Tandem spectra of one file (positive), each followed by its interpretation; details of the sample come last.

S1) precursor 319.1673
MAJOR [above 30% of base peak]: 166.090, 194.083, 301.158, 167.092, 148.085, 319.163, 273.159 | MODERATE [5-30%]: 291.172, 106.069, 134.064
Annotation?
Composition C17H23N2O4+; not identified further. A better scan would help confirm this. Elutes at 192 s.

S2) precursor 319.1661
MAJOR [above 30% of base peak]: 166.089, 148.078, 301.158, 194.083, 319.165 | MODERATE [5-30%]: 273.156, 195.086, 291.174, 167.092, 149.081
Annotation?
Composition C17H23N2O4+; not identified further. A better scan would help confirm this. Elutes at 193 s.

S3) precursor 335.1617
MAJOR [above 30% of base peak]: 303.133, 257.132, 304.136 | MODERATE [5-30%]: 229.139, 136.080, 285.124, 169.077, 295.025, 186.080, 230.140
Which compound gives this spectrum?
Tentative composition C17H23N2O5+. A better scan would help confirm this. Much of the strong signal is not assigned to this ion. Elutes at 195 s.

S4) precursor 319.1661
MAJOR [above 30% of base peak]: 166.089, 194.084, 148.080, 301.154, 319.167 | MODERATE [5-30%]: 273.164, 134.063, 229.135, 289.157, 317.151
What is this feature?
Composition C17H23N2O4+; not identified further. A better scan would help confirm this. Much of the strong signal is not assigned to this ion. Elutes at 199 s.

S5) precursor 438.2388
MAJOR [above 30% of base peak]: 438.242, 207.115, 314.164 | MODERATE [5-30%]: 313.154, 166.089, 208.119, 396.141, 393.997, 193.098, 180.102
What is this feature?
Tentative composition C25H32N3O4+. A better scan would help confirm this. Elutes at 182 s.

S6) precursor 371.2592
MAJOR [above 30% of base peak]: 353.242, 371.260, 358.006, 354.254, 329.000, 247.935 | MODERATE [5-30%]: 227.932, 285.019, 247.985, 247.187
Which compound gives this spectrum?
Composition C24H35O3+; not identified further. A better scan would help confirm this. Much of the strong signal is not assigned to this ion. Elutes at 217 s.

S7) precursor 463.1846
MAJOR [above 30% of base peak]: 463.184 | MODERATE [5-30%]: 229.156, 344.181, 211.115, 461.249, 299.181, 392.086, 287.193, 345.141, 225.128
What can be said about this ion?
Tentative composition C24H28N2NaO6+. A better scan would help confirm this. Elutes at 202 s.

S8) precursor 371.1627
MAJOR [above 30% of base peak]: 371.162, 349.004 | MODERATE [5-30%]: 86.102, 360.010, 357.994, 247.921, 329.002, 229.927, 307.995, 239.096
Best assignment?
Tentative composition C18H22F2N4NaO+. This ion alone may not settle the call. Much of the strong signal is not assigned to this ion. Elutes at 187 s.

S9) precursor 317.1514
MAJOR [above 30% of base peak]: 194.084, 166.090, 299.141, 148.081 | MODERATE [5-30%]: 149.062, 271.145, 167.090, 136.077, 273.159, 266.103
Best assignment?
Tentative composition C17H21N2O4+. Elutes at 195 s.

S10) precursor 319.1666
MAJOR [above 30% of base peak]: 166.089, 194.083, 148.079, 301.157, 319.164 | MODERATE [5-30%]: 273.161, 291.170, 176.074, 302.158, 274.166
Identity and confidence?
Composition C17H23N2O4+; not identified further. A better scan would help confirm this. Much of the strong signal is not assigned to this ion. Elutes at 198 s.

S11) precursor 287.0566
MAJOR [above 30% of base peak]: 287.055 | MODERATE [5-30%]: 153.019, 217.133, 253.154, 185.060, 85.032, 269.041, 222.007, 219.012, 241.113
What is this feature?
Tentative composition C15H11O6+. Elutes at 212 s.

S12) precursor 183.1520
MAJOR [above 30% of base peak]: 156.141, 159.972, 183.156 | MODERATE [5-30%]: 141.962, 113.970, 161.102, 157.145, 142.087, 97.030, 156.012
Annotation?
Mass differences fit HCN to 156.141. Formula: undetermined. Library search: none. Elutes at 181 s.

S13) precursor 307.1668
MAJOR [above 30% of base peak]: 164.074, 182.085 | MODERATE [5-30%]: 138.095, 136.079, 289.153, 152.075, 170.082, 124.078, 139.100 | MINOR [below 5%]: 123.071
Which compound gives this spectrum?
Composition C16H23N2O4+; not identified further. A better scan would help confirm this. Much of the strong signal is not assigned to this ion. Elutes at 170 s.

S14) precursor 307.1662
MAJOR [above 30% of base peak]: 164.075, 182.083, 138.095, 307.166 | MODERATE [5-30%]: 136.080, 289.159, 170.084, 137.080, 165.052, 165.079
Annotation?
Tentative composition C16H23N2O4+. A better scan would help confirm this. Much of the strong signal is not assigned to this ion. Elutes at 166 s.

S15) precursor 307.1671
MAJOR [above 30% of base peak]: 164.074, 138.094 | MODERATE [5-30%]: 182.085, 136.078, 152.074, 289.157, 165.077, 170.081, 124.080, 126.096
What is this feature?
Composition C16H23N2O4+; not identified further. A better scan would help confirm this. Much of the strong signal is not assigned to this ion. Elutes at 171 s.

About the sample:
Organism: Homo sapiens
Instrument: impact
Method: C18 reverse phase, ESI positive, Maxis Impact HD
Extract: ethanol-water (9:1)
Time: day 18
Material: feces
Clinical group: healthy
Study: Malawi Legume Study
Accession: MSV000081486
